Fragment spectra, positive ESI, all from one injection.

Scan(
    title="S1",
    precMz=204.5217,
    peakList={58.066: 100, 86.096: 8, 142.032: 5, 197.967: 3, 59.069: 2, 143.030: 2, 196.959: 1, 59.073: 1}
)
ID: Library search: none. No confident formula. Retention 1.4 min.

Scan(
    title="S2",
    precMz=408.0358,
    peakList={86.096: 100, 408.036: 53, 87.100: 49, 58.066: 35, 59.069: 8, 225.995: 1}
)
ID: Likely formula C15H24Br2N2O ([M+H]+, ion C15H25Br2N2O+). What was isolated is the M+1 isotope of that ion. Confidence 0.72. Retention 1.4 min.

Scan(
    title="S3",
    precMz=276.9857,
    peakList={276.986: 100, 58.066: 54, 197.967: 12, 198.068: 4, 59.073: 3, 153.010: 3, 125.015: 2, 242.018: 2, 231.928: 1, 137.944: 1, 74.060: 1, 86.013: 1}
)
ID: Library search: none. Candidate ion formulas, none certain: C9H10ClN2O2S2+ (82% of fragment height). Small ions: 58.066 C3H8N+. Retention 1.4 min.

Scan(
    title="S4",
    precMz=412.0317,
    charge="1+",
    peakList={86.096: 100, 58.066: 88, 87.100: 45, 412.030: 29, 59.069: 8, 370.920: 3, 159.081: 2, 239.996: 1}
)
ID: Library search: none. No confident formula. Small ions: 86.096 C5H12N+, 58.066 C3H8N+. Possible markers: 86.096 (leucine or isoleucine immonium). Retention 1.4 min.

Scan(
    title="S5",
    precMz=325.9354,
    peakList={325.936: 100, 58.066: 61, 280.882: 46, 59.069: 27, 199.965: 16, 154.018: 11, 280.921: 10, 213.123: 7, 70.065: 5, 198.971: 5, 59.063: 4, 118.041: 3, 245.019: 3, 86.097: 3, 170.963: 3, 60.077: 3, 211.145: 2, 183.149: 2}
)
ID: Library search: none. No confident formula. Small ions: 86.097 C5H12N+, 70.065 C4H8N+, 58.066 C3H8N+. Retention 1.4 min.

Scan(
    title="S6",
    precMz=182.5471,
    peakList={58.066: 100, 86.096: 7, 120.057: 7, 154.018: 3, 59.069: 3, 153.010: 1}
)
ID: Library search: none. No confident formula. Retention 1.4 min.

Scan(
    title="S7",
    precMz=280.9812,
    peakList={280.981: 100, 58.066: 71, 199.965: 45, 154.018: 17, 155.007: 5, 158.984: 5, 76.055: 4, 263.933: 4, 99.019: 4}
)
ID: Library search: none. No confident formula. Small ions: 99.019 C3H3N2O2+, 58.066 C3H8N+. Retention 1.4 min.

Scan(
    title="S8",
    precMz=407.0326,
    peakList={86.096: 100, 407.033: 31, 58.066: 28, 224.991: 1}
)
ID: Likely formula C15H24Br2N2O ([M+H]+, ion C15H25Br2N2O+). Class: Benzene and substituted derivatives. Confidence 0.80. Retention 1.4 min.
Assigned peaks: 58.066 C3H8N+; 86.096 C5H12N+; 407.033 C15H25Br2N2O+ (precursor)
Possible structures for C15H24Br2N2O [M+H]+ (probability): Aplysamine-1, CN(C)CCCOc1c(Br)cc(CCN(C)C)cc1Br: 46%; CNCCCc1cc(Br)c(OCCCN(C)C)c(Br)c1 (in silico): 3%; not listed: 51%

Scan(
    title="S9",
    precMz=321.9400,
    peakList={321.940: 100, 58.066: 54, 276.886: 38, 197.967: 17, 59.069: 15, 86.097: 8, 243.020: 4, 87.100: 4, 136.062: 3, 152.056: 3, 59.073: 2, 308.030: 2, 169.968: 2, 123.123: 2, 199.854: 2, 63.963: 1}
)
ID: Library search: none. No confident formula. Small ions: 86.097 C5H12N+, 58.066 C3H8N+. Retention 1.4 min.

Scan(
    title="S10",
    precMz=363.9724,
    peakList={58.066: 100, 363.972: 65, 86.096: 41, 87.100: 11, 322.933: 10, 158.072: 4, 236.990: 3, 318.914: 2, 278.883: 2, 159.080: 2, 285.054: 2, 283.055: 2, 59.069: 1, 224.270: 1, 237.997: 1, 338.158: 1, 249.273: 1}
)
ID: Ion formula probably C13H18Br2NO+. What was isolated is the M+2 isotope of that ion. Confidence 0.52. Retention 1.4 min.

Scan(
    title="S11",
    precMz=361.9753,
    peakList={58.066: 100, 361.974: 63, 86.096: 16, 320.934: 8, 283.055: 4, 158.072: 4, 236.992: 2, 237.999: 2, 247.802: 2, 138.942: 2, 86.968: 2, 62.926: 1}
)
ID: Likely formula C13H17Br2NO ([M+H]+, ion C13H18Br2NO+). Confidence 0.80. Retention 1.5 min.
Assigned peaks: 58.066 C3H8N+; 86.096 C5H12N+; 361.974 C13H18Br2NO+ (precursor)

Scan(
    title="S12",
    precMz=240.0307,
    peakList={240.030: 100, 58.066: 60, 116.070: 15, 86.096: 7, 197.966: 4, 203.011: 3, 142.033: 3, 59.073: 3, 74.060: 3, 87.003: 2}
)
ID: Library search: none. No confident formula. Small ions: 58.066 C3H8N+. Retention 1.5 min.

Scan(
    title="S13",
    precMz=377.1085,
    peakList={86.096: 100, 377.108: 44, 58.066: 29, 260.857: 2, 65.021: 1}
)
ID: Ion formula probably C19H22ClN2O2S+. Class: Benzothiazines. Confidence 0.64. Retention 1.5 min.
Assigned peaks: 58.066 C3H8N+; 86.096 C5H12N+; 377.108 C19H22ClN2O2S+ (precursor)
Possible structures for C19H21ClN2O2S [M+H]+ (probability): CCN(CC)CCC(=O)N1c2ccccc2S(=O)c2ccc(Cl)cc21 (in silico): 9%; CC(=O)Oc1cc2c(cc1Cl)N(CCCN(C)C)c1ccccc1S2: 4%; CC(=O)Oc1ccc2c(c1)N(CCCN(C)C)c1cc(Cl)ccc1S2: 3%; not listed: 84%

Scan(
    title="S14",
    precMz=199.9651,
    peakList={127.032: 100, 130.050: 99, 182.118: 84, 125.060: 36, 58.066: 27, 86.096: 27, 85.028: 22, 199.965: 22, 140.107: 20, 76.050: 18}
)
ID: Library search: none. No confident formula. Retention 1.5 min.

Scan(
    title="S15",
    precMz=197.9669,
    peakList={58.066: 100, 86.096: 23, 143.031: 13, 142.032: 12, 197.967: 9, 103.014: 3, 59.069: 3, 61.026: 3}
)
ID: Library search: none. No confident formula. Retention 1.5 min.

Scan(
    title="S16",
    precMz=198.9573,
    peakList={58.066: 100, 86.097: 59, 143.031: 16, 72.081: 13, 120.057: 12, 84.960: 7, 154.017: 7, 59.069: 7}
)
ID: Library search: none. No confident formula. Retention 1.5 min.

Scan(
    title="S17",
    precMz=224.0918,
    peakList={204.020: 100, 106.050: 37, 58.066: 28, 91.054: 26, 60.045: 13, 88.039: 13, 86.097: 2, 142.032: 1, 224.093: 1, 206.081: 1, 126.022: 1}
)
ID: Ion formula probably C11H14NO4+. Another ion of the same compound would help confirm this. Confidence 0.72. Retention 1.7 min.
Assigned peaks: 58.066 C3H8N+; 60.045 C2H6NO+; 88.039 C3H6NO2+; 91.054 C7H7+; 106.050 C3H8NO3+; 224.093 C11H14NO4+ (precursor)

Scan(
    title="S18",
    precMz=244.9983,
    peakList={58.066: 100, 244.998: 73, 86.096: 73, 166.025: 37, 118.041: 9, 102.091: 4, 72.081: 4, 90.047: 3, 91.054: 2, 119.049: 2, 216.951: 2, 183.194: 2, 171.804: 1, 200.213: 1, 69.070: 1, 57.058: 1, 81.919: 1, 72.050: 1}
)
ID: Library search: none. No confident formula. Small ions: 166.025 C6H4N3O3+. Retention 1.7 min.

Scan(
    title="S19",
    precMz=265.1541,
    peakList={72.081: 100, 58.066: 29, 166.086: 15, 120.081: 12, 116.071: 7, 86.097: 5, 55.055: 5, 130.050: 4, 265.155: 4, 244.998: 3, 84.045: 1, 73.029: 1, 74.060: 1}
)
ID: Likely Valylphenylalanine, CC(C)C(N)C(=O)NC(Cc1ccccc1)C(=O)O or a close isomer (C14H20N2O3, [M+H]+). Class: Carboxylic acids and derivatives. Confidence 0.75. Retention 1.9 min.
Assigned peaks: 55.055 C4H7+; 58.066 C3H8N+; 72.081 C4H10N+; 86.097 C5H12N+; 116.071 C5H10NO2+; 120.081 C8H10N+; 166.086 C9H12NO2+ (loss of C5H9NO); 265.155 C14H21N2O3+ (precursor)
Possible structures for C14H20N2O3 [M+H]+ (probability): Valylphenylalanine, CC(C)C(N)C(=O)NC(Cc1ccccc1)C(=O)O: 75%; not listed: 25%

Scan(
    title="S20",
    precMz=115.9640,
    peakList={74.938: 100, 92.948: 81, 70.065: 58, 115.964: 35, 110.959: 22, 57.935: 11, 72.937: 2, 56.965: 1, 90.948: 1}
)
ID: Likely inorganic or metal-containing ion. Confidence 0.80. Retention 1.9 min.

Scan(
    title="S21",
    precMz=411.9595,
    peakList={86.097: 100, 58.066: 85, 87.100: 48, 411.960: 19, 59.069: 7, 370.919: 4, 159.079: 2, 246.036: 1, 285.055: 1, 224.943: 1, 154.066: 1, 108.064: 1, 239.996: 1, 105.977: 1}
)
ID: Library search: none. No confident formula. Small ions: 86.097 C5H12N+, 58.066 C3H8N+. Possible markers: 86.097 (leucine or isoleucine immonium). Retention 1.9 min.

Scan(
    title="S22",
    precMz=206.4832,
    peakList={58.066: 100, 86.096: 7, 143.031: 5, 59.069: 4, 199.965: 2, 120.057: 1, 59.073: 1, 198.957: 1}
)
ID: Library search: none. No confident formula. Retention 1.9 min.

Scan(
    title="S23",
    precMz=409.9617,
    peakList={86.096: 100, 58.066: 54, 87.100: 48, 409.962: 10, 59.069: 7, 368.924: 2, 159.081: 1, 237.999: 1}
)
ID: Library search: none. No confident formula. Small ions: 86.096 C5H12N+, 58.066 C3H8N+. Possible markers: 86.096 (leucine or isoleucine immonium). Retention 2.0 min.

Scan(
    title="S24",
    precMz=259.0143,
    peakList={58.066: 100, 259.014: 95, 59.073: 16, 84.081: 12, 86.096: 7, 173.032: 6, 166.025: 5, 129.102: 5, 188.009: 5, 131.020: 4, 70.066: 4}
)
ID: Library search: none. Candidate ion formulas, none certain: C5H12N2O6PS+ (73% of fragment height). Small ions: 166.025 C6H4N3O3+, 58.066 C3H8N+. Retention 2.0 min.

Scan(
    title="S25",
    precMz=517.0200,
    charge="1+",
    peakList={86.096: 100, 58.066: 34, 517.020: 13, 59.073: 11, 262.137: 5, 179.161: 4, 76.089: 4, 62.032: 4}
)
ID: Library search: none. No confident formula. Small ions: 86.096 C5H12N+, 58.066 C3H8N+. Possible markers: 86.096 (leucine or isoleucine immonium). Retention 2.0 min.

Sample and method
Source given for the study: environmental samples
Acquired on: Q Exactive
Study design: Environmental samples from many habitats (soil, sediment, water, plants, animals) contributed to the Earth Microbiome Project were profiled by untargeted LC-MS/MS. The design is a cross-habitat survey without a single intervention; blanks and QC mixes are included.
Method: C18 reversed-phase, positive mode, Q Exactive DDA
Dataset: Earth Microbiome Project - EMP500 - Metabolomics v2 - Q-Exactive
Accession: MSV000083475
